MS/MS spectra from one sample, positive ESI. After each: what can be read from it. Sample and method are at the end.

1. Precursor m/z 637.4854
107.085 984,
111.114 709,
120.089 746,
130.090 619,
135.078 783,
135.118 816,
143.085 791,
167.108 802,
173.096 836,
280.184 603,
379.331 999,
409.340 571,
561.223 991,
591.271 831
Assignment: By mass alone: 107.085 C8H11+. tR 889 s.

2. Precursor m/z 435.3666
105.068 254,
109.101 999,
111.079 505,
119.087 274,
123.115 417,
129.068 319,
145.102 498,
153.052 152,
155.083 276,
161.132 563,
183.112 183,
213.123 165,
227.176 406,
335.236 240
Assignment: By mass alone: 161.132 C12H17+, 145.102 C11H13+, 109.101 C8H13+. tR 889 s.

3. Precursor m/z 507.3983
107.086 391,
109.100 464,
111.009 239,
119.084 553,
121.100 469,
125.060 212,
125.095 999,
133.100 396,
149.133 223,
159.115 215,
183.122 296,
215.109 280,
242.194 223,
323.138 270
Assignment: By mass alone: 149.133 C11H17+, 107.086 C8H11+. tR 891 s.

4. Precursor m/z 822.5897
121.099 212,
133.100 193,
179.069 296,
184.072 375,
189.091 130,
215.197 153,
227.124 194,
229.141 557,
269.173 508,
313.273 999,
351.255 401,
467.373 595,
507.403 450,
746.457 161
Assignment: Not annotated. tR 892 s.

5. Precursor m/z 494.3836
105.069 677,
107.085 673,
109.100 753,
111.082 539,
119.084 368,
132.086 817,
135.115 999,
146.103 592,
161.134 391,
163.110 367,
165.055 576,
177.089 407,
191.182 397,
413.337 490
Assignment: Best ion formula, uncertain: C29H52NO5+. tR 892 s.
Fragment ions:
- 413.337 C28H45O2+ (loss of CH7NO3)
- 177.089 C11H13O2+
- 165.055 C9H9O3+
- 163.110 C11H15O+
- 119.084 C9H11+
- 109.100 C8H13+
- 107.085 C8H11+
- 105.069 C8H9+

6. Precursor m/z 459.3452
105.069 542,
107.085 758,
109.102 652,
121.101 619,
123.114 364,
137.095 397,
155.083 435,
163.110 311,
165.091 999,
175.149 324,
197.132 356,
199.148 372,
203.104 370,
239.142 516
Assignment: Best ion formula, uncertain: C29H47O4+. tR 893 s.
Fragment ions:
- 239.142 C17H19O+
- 203.104 C13H15O2+
- 199.148 C15H19+
- 197.132 C15H17+
- 175.149 C13H19+
- 165.091 C10H13O2+
- 163.110 C11H15O+
- 137.095 C9H13O+
- 109.102 C8H13+
- 107.085 C8H11+
- 105.069 C8H9+

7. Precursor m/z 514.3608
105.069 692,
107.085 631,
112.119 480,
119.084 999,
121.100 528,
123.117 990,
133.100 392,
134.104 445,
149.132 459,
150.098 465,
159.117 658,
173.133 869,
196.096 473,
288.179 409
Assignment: By mass alone: 173.133 C13H17+, 159.117 C12H15+, 123.117 C9H15+, 105.069 C8H9+. tR 893 s.

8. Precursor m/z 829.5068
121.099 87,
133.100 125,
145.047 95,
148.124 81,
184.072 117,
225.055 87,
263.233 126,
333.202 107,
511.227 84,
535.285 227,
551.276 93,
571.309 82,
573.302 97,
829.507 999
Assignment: Unknown. tR 894 s.

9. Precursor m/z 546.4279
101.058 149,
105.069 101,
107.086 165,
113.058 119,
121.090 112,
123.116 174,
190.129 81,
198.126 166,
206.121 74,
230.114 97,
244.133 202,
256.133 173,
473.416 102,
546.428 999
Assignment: By mass alone: 123.116 C9H15+, 107.086 C8H11+, 105.069 C8H9+. tR 894 s.

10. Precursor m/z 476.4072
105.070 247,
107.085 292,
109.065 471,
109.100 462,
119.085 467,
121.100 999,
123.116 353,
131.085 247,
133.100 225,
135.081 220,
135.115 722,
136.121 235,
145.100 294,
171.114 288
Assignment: Ion C30H54NO3+, likely [M+NH4]+ of C30H50O3; structure open. tR 897 s.
Fragment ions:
- 145.100 C11H13+
- 135.115 C10H15+
- 135.081 C9H11O+
- 131.085 C10H11+
- 123.116 C9H15+
- 119.085 C9H11+
- 109.100 C8H13+
- 109.065 C7H9O+
- 107.085 C8H11+
- 105.070 C8H9+

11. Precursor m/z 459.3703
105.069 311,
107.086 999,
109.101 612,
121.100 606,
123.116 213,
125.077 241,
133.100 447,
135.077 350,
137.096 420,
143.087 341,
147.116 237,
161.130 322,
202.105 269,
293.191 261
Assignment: By mass alone: 123.116 C9H15+, 109.101 C8H13+, 107.086 C8H11+, 105.069 C8H9+. tR 897 s.

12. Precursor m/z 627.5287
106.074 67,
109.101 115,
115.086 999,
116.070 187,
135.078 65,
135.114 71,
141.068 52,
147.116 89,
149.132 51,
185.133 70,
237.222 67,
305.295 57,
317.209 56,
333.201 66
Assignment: By mass alone: 116.070 C5H10NO2+, 115.086 C5H11N2O+, 109.101 C8H13+. tR 897 s.

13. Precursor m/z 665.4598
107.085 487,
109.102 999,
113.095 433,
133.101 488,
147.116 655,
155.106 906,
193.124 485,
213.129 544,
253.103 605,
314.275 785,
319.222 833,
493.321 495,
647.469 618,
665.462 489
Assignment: By mass alone: 109.102 C8H13+. tR 898 s.

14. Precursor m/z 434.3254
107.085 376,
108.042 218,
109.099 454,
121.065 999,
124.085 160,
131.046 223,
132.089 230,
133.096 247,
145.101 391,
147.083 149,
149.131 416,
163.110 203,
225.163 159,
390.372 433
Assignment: Best ion formula, uncertain: C26H44NO4+. tR 899 s.
Fragment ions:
- 225.163 C17H21+
- 163.110 C11H15O+
- 149.131 C11H17+
- 145.101 C11H13+
- 121.065 C8H9O+
- 107.085 C8H11+

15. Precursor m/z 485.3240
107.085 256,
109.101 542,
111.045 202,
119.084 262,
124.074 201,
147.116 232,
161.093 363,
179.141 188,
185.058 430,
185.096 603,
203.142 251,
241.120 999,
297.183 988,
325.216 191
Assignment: By mass alone: 111.045 C6H7O2+, 109.101 C8H13+, 107.085 C8H11+. tR 901 s.

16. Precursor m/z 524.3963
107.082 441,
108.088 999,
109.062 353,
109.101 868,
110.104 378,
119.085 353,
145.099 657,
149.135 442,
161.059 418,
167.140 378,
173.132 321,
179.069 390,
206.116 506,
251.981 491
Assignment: By mass alone: 173.132 C13H17+, 119.085 C9H11+, 109.101 C8H13+. tR 901 s.

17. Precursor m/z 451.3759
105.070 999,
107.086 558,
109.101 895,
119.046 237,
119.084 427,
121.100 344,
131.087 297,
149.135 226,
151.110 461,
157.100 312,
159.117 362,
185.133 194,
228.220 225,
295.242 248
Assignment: By mass alone: 159.117 C12H15+, 109.101 C8H13+, 107.086 C8H11+, 105.070 C8H9+. tR 905 s.

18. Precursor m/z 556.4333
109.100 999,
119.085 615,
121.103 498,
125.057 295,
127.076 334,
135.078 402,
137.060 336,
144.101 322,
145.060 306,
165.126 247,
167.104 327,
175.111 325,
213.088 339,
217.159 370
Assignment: By mass alone: 127.076 C7H11O2+, 119.085 C9H11+. tR 905 s.

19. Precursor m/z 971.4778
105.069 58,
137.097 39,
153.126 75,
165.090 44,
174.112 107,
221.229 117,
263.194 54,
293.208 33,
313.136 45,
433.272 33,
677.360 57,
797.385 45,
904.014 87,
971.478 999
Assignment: By mass alone: 137.097 C9H13O+, 105.069 C8H9+. tR 906 s.

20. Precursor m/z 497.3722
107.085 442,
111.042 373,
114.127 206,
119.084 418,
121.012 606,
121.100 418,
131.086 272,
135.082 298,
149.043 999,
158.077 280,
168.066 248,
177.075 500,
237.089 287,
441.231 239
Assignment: By mass alone: 131.086 C10H11+, 114.127 C7H16N+. tR 906 s.

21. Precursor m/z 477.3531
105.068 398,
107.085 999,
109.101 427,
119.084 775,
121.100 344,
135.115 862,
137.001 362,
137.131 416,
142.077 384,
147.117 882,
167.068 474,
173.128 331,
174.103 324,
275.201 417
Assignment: By mass alone: 147.117 C11H15+, 109.101 C8H13+, 107.085 C8H11+. tR 908 s.

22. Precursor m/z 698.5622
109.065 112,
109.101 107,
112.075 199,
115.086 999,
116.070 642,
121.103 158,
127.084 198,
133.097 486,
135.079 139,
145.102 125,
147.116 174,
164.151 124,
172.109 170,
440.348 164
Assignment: By mass alone: 145.102 C11H13+, 116.070 C5H10NO2+, 115.086 C5H11N2O+, 109.101 C8H13+. tR 908 s.

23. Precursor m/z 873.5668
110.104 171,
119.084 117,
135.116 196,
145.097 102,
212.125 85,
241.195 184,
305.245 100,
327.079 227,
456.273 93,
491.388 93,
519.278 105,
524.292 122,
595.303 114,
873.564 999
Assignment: By mass alone: 135.116 C10H15+. tR 909 s.

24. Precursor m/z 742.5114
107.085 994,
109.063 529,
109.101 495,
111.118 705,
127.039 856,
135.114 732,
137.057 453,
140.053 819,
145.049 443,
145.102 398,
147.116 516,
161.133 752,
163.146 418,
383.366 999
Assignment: By mass alone: 161.133 C12H17+, 145.102 C11H13+, 109.101 C8H13+, 107.085 C8H11+. tR 911 s.

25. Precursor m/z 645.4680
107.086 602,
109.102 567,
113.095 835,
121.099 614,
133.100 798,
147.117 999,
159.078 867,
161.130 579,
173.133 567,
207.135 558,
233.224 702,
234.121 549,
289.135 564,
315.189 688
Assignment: By mass alone: 147.117 C11H15+, 109.102 C8H13+, 107.086 C8H11+. tR 912 s.

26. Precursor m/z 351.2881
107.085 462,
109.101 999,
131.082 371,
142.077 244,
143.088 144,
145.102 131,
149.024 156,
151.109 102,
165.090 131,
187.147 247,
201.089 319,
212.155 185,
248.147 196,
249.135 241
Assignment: By mass alone: 145.102 C11H13+, 109.101 C8H13+. tR 912 s.

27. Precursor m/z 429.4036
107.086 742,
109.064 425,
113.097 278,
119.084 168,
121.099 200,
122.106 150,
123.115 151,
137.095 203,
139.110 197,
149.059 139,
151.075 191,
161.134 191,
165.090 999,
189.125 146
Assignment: By mass alone: 107.086 C8H11+. Ranked ion formulas (unconfirmed): C25H53N2O3+ 0.31. tR 912 s.

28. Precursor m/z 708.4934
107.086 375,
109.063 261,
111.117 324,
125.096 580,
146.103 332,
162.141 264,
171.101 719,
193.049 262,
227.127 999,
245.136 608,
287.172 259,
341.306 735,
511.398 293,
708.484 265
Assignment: By mass alone: 111.117 C8H15+, 107.086 C8H11+. tR 913 s.

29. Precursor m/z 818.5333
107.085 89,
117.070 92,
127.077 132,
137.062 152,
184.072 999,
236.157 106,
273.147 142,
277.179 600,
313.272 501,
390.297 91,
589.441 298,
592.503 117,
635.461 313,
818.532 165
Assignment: Ion C46H77NO9P+, likely [M+H]+ of C46H76NO9P; structure open. tR 913 s.
Fragment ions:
- 818.532 precursor
- 313.272 C19H37O3+
- 277.179 C17H25O3+
- 184.072 C5H15NO4P+
- 117.070 C9H9+
- 107.085 C8H11+

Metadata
Organism or sample type: Oldenlandia diffusa
Acquired on: 6545 Q-TOF LC/MS
Preparation in this study: 50% ethanol extract; LC-Q-TOF (Agilent 6545), positive ion mode, data-dependent acquisition.
Study design: Herbal medicine extract of Oldenlandia diffusa (BHSSC) was prepared with 50% ethanol and profiled by LC-Q-TOF in positive ion mode. Five replicate data-dependent acquisition runs are provided with no comparison groups.
Run details: extract: 50% ethanol; material: herbal medicine (traditional Chinese medicine) extract
Dataset: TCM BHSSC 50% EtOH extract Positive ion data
Tags: TCM, 50% EtOH extract
Repository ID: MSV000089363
